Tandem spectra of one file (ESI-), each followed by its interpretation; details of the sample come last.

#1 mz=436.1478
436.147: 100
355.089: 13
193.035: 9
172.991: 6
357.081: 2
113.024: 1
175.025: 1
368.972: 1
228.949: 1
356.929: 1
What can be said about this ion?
Fragments with one fitting formula: 113.024 C5H5O3-. Tentative formulas, best first: C16H27N3O9P- (88% of fragment height). CE 15.

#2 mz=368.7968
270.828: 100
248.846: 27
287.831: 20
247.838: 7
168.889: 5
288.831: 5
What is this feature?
Reads as inorganic or metal-containing ion. Confidence 0.80. CE 25.

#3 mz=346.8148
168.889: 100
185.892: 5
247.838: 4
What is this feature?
Reads as inorganic or metal-containing ion. Confidence 0.80. CE 50.

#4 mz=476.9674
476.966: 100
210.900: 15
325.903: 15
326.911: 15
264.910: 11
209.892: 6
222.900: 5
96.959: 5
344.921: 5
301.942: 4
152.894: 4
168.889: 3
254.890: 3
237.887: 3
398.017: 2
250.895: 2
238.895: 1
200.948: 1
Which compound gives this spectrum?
Reads as inorganic or metal-containing ion. Confidence 0.80. CE 20.

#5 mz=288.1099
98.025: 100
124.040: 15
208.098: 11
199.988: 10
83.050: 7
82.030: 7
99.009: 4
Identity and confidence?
Ion formula probably C12H18NO7-. Confidence 0.56. CE 30.
Peaks:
208.098 C11H14NO3- (CH4O4 lost)
124.040 C6H6NO2-
99.009 C4H3O3-
98.025 C4H4NO2-
83.050 C5H7O-
82.030 C4H4NO-

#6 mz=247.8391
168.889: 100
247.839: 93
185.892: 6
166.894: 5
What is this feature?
Reads as inorganic or metal-containing ion. Confidence 0.80. CE 20.

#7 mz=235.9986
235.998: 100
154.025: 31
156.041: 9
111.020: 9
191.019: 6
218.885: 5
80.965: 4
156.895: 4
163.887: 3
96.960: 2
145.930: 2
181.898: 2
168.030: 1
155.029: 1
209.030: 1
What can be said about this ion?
Ion formula probably C5H6N3O6S-. Confidence 0.55. CE 10.
Possible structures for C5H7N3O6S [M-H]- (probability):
Nc1nc(CO)[nH]c(=O)c1OS(=O)(=O)O (in silico) 0.14
not listed 0.86
Peaks:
235.998 C5H6N3O6S- (precursor)
191.019 C4H5N3O6-•
156.041 C5H6N3O3- (SO3 lost)
154.025 C5H4N3O3- (H2O3S lost)
111.020 C4H3N2O2-
96.960 HO4S-
80.965 HO3S-

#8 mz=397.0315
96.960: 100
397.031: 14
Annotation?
Reads as inorganic or metal-containing ion. This scan alone may not settle the call. Confidence 0.78. CE 10.

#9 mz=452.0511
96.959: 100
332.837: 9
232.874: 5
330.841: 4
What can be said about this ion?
Reads as inorganic or metal-containing ion. Confidence 0.80. CE 30.

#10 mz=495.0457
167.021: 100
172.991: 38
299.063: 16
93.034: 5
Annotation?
Tentative formulas, best first: C17H21O13P2- (100% of fragment height). CE 40.

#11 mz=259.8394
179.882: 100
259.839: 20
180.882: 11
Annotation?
Reads as inorganic or metal-containing ion. Confidence 0.80. CE 20.

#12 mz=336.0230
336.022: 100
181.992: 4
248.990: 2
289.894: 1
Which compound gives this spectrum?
Ion C14H11ClN3O3S-, likely [M-H]- of C14H12ClN3O3S; structure open. Confidence 0.73. CE 10.
Peaks:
336.022 C14H11ClN3O3S- (precursor)
248.990 C11H6ClN2OS- (C3H5NO2 lost)
181.992 C7H4NO3S-

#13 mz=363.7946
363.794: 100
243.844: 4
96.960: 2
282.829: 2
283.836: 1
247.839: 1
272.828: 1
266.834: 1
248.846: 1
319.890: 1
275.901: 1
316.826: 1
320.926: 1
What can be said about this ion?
Reads as inorganic or metal-containing ion. Confidence 0.80. CE 10.

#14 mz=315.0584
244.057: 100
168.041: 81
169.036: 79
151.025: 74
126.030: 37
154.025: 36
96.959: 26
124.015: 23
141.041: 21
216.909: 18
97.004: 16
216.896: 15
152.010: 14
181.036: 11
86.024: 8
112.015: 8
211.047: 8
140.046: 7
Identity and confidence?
Fragments with one fitting formula: 140.046 C5H6N3O2-, 86.024 C3H4NO2-. Tentative formulas, best first: C10H11N4O8- (87% of fragment height). CE 25.

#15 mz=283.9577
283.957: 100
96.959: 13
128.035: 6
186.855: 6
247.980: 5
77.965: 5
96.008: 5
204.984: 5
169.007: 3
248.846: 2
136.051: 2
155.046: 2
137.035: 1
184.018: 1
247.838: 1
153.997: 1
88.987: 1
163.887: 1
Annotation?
[M-H]- of C6H8ClN3O4S2; best candidate, uncertain: 4-Amino-6-chloro-1,3-benzenedisulfonamide, Nc1cc(Cl)c(S(N)(=O)=O)cc1S(N)(=O)=O. Class: Benzene and substituted derivatives. Confidence 0.62. CE 25.
Possible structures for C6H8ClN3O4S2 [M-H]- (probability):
4-Amino-6-chloro-1,3-benzenedisulfonamide, Nc1cc(Cl)c(S(N)(=O)=O)cc1S(N)(=O)=O 0.62
not listed 0.38
Peaks:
283.957 C6H7ClN3O4S2- (precursor)
247.980 C6H6N3O4S2- (HCl lost)
204.984 C6H6ClN2O2S- (HNO2S lost)
184.018 C6H6N3O2S- (HClO2S lost)
169.007 C6H5N2O2S-
155.046 C6H7N2O3-
153.997 C6H4NO2S-
137.035 C6H5N2O2-
136.051 C6H6N3O-
128.035 C5H6NO3-
96.959 HO4S-
96.008 C4H2NO2-
88.987 C2HO4-

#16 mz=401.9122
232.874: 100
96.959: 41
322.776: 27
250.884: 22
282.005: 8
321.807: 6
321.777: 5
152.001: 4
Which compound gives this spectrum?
Reads as inorganic or metal-containing ion. Confidence 0.80. CE 30.

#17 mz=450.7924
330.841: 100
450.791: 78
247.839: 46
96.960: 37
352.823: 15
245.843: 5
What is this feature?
Reads as inorganic or metal-containing ion. Confidence 0.80. CE 10.

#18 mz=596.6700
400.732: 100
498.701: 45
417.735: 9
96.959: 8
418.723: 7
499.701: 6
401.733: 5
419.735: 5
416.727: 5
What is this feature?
Reads as inorganic or metal-containing ion. Confidence 0.80. CE 20.

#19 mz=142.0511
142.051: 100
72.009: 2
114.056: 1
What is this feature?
Composition C6H8NO3-; not identified further. This scan alone may not settle the call. Confidence 0.93. CE 15.
Peaks:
142.051 C6H8NO3- (precursor)
114.056 C5H8NO2- (CO lost)
72.009 C2H2NO2- (C4H6O lost)

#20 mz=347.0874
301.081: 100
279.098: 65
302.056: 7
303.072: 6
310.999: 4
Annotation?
Precursor loses CH2O2 to 301.081. Tentative formulas, best first: C14H14F3N2O5- (72% of fragment height); C16H15N2O7- (83% of fragment height). CE 15.

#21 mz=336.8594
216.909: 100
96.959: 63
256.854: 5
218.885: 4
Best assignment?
Reads as inorganic or metal-containing ion. Confidence 0.80. CE 25.

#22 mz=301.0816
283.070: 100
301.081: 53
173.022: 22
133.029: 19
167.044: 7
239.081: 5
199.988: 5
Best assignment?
Precursor loses H2O to 283.070. Tentative formulas, best first: C8H18N2O8P- (91% of fragment height). Under C8H18N2O8P-: main product ions: 283.070 C8H16N2O7P-, 239.081 C7H16N2O5P-, 173.022 C3H10O6P-, 133.029 C8H5O2-. CE 25.

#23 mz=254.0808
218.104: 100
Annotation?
Ion formula probably C9H17ClNO5-. Confidence 0.85. CE 10.
Peaks:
218.104 C9H16NO5- (HCl lost)

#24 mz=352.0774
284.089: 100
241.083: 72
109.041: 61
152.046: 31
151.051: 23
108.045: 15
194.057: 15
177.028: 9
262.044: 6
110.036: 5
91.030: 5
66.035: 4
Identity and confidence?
Ion C12H15N3NaO8-, likely [M+Na-2H]- of C12H17N3O8; structure open. This ion alone may not settle the call. Confidence 0.77. CE 30.
Peaks:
284.089 C11H14N3O6- (CHNaO2 lost)
262.044 C9H9N3NaO5- (C3H6O3 lost)
241.083 C10H13N2O5-
194.057 C8H8N3O3-
177.028 C6H6N2NaO3-
152.046 C6H6N3O2-
151.051 C7H7N2O2-
110.036 C4H4N3O-
109.041 C5H5N2O-
108.045 C6H6NO-
91.030 C5H3N2-
66.035 C4H4N-

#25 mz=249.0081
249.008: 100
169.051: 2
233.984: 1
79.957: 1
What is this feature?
Ion C8H9O7S-, likely [M-H]- of C8H10O7S; structure open. Class: Organic sulfuric acids and derivatives. Confidence 0.87. CE 10.
Possible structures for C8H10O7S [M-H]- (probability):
1,2-di(prop-2-enoyloxy)ethanesulfonic acid, C=CC(=O)OCC(OC(=O)C=C)S(=O)(=O)O 0.26
3,4-Dihydroxyphenylglycol O-sulfate, O=S(=O)(O)Oc1ccc(C(O)CO)cc1O 0.10
not listed 0.64
Peaks:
249.008 C8H9O7S- (precursor)
233.984 C7H6O7S-•
169.051 C8H9O4- (SO3 lost)

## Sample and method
Species named by the depositors: Homo sapiens
Title: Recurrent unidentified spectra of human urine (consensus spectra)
